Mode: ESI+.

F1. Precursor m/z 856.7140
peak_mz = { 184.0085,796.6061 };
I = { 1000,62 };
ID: Ion formula probably C50H99NO7P+. This scan alone may not settle the call. Elutes at 24.9 min.

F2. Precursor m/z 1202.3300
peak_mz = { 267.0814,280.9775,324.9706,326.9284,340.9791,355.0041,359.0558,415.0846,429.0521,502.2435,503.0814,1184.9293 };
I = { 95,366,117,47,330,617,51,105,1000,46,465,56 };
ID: Likely siloxane background ion. This scan alone may not settle the call. Elutes at 25.8 min.

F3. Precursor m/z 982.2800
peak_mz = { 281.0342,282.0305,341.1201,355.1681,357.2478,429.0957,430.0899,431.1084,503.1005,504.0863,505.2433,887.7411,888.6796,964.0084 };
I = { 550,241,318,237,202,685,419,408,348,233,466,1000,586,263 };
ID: Ion formula probably C43H52NO25+. This scan alone may not settle the call. Elutes at 24.7 min.
Assigned peaks: m/z 281.0342 C5H13O13+; m/z 282.0305 C4H12NO13+; m/z 341.1201 C26H15N+•; m/z 355.1681 C25H23O2+; m/z 429.0957 C25H17O7+; m/z 430.0899 C21H18O10+•; m/z 503.1005 C30H17NO7+•; m/z 505.2433 C27H37O9+

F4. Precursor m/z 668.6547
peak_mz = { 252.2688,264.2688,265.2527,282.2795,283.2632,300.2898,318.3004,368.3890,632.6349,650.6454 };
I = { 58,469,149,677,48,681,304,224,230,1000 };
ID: Probably Cer 42:0;O3, C42H85NO4, as [M+H]+. Elutes at 24.9 min.
Assigned peaks: m/z 252.2688 C17H34N+; m/z 264.2688 C18H34N+; m/z 265.2527 C18H33O+; m/z 282.2795 C18H36NO+; m/z 283.2632 C18H35O2+; m/z 300.2898 C18H38NO2+; m/z 318.3004 C18H40NO3+; m/z 368.3890 C24H50NO+; m/z 632.6349 C42H82NO2+; m/z 650.6454 C42H84NO3+

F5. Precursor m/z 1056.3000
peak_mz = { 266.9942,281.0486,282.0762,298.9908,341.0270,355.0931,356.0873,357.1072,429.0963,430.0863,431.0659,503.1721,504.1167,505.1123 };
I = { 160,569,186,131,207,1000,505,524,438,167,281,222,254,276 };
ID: Likely siloxane background ion. This scan alone may not settle the call. Elutes at 25.0 min.

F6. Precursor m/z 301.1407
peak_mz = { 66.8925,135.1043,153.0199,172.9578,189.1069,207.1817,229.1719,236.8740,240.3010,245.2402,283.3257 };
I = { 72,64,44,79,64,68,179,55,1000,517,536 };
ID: The ion is C16H22NaO4+. Another ion of the same compound would help confirm this. Much of the strong signal is not assigned to this ion. Elutes at 25.1 min.

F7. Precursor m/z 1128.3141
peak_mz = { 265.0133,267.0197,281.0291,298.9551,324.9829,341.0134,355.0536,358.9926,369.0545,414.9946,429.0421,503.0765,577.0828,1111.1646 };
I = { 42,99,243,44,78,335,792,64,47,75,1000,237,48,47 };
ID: Likely siloxane background ion. This scan alone may not settle the call. Elutes at 25.4 min.

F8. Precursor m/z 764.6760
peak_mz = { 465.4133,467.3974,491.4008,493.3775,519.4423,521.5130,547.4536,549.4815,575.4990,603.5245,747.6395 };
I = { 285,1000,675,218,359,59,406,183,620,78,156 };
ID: The ion is C47H90NO6+. Elutes at 26.0 min.

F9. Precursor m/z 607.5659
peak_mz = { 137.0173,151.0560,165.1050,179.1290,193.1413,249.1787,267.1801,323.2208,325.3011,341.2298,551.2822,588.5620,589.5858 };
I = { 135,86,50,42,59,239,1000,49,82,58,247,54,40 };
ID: The ion is C39H75O4+. This scan alone may not settle the call. Much of the strong signal is not assigned to this ion. Elutes at 25.1 min.

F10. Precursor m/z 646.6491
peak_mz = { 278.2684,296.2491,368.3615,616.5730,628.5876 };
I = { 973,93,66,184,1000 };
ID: The ion is C43H84NO2+. This scan alone may not settle the call. Much of the strong signal is not assigned to this ion. Elutes at 25.5 min.

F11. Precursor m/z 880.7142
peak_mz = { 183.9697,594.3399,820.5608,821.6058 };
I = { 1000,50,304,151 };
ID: Ion formula probably C52H99NO7P+. This scan alone may not settle the call. Much of the strong signal is not assigned to this ion. Elutes at 24.9 min.

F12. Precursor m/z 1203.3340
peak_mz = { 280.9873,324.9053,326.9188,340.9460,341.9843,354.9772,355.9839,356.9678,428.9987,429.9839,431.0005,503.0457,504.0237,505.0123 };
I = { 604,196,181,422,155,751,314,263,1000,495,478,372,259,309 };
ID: Likely siloxane background ion. This scan alone may not settle the call. Elutes at 25.7 min.

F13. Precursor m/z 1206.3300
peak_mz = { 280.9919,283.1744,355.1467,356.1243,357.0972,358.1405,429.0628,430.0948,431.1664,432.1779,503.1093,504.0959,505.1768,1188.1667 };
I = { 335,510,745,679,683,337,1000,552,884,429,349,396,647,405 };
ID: Likely siloxane background ion. This scan alone may not settle the call. Elutes at 25.9 min.

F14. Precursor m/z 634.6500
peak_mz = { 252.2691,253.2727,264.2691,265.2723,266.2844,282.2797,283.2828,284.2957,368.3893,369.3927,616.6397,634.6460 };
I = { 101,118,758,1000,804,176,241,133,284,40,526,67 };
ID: Ion formula probably C42H84NO2+. Elutes at 25.3 min.
Assigned peaks: m/z 252.2691 C17H34N+; m/z 264.2691 C18H34N+; m/z 266.2844 C18H36N+; m/z 282.2797 C18H36NO+; m/z 284.2957 C18H38NO+; m/z 368.3893 C24H50NO+; m/z 616.6397 C42H82NO+; m/z 634.6460 C42H84NO2+ precursor
Chance of each structure for C42H83NO2 [M+H]+: N-[(E,2S,3R)-3-hydroxyoctadec-4-en-2-yl]tetracosanamide, CCCCCCCCCCCCCC=CC(O)C(C)NC(=O)CCCCCCCCCCCCCCCCCCCCCCC 0.12; CCCCCCCCCCCCCC=CC(O)CCNC(=O)CCCCCCCCCCCCCCCCCCCCCCC (in silico) 0.05; CCCCCCCCCCCCCC=CCC(CO)NC(=O)CCCCCCCCCCCCCCCCCCCCCCC (in silico) 0.03; not listed 0.80

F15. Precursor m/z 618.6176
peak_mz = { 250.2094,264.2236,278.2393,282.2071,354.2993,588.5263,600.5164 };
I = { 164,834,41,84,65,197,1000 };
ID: The ion is C41H80NO2+. This scan alone may not settle the call. Much of the strong signal is not assigned to this ion. Elutes at 24.9 min.

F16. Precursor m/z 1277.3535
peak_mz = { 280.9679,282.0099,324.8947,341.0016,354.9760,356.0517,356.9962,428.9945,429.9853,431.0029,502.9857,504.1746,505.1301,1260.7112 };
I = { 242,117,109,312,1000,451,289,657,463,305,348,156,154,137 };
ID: Likely siloxane background ion. This scan alone may not settle the call. Elutes at 26.1 min.

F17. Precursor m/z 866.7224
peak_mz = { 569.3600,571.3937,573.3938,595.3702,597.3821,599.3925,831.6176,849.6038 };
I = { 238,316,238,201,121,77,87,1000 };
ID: Ion formula probably C55H96NO6+. Much of the strong signal is not assigned to this ion. Elutes at 25.9 min.

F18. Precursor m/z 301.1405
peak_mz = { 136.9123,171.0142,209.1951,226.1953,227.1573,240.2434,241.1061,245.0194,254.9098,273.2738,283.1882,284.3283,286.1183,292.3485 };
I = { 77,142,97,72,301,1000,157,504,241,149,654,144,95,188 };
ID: Ion formula probably C16H22NaO4+. This scan alone may not settle the call. Much of the strong signal is not assigned to this ion. Elutes at 26.0 min.

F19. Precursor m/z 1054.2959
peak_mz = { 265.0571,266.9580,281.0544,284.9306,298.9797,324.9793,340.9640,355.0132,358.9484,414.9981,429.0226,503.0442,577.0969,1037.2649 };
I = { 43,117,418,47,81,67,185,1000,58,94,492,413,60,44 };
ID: Likely siloxane background ion. This scan alone may not settle the call. Elutes at 25.0 min.

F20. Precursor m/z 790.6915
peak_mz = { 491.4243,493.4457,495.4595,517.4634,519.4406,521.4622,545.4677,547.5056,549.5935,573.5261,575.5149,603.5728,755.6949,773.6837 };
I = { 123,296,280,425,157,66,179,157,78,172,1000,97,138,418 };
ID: Ion formula probably C49H92NO6+. This scan alone may not settle the call. Elutes at 26.2 min.

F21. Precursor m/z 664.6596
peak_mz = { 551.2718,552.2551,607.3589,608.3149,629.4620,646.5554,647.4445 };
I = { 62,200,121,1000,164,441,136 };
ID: Ion formula probably C43H86NO3+. This scan alone may not settle the call. Much of the strong signal is not assigned to this ion. Elutes at 25.7 min.

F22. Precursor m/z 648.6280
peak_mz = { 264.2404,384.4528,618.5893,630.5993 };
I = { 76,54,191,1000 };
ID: Likely inorganic or metal-containing ion. Elutes at 25.0 min.

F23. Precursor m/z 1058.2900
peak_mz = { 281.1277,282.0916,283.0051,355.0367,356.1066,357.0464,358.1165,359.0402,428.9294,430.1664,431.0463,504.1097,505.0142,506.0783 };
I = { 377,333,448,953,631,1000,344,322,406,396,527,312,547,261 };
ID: Likely siloxane background ion. This scan alone may not settle the call. Elutes at 25.1 min.

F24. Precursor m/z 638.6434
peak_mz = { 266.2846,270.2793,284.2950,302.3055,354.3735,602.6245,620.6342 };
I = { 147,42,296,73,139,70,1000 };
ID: Probably Cer 41:0;O2, C41H83NO3, as [M+H]+. Elutes at 25.2 min.
Assigned peaks: m/z 266.2846 C18H36N+; m/z 270.2793 C17H36NO+; m/z 284.2950 C18H38NO+; m/z 302.3055 C18H40NO2+; m/z 354.3735 C23H48NO+; m/z 602.6245 C41H80NO+; m/z 620.6342 C41H82NO2+

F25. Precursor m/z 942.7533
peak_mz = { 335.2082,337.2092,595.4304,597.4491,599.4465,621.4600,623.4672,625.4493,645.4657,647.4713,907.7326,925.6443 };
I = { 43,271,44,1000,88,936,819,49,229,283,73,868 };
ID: Ion formula probably C61H100NO6+. Elutes at 26.1 min.

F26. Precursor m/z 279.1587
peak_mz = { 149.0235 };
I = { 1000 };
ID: Ion C16H23O4+, likely [M+H]+ of C16H22O4; structure open. Class: Benzene and substituted derivatives. Elutes at 25.5 min.
Assigned peaks: m/z 149.0235 C8H5O3+
Chance of each structure for C16H22O4 [M+H]+: Dibutyl phthalate, CCCCOC(=O)c1ccccc1C(=O)OCCCC 0.27; Diisobutyl phthalate, CC(C)COC(=O)c1ccccc1C(=O)OCC(C)C 0.06; Octyl hydrogen phthalate, CCCCCCCCOC(=O)c1ccccc1C(=O)O 0.05; not listed 0.62

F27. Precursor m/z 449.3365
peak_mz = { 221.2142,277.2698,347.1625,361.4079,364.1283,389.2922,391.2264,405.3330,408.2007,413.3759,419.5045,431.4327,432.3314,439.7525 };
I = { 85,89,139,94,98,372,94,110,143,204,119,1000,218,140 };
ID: Ion formula probably C26H45N2O4+. This scan alone may not settle the call. Much of the strong signal is not assigned to this ion. Elutes at 25.4 min.

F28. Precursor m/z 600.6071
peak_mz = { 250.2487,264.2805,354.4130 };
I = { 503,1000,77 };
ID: Probably Cer 41:1;O2, C41H81NO3, as [M+H-2H2O]+. This scan alone may not settle the call. Elutes at 25.0 min.

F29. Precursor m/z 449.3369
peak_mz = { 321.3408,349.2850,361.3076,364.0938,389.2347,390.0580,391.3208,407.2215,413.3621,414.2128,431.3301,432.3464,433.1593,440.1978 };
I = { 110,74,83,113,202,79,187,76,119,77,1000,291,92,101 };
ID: Ion formula probably C26H45N2O4+. Elutes at 25.9 min.

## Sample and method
Organism: Homo sapiens
MS platform: LTQ Velos ETD
Sample: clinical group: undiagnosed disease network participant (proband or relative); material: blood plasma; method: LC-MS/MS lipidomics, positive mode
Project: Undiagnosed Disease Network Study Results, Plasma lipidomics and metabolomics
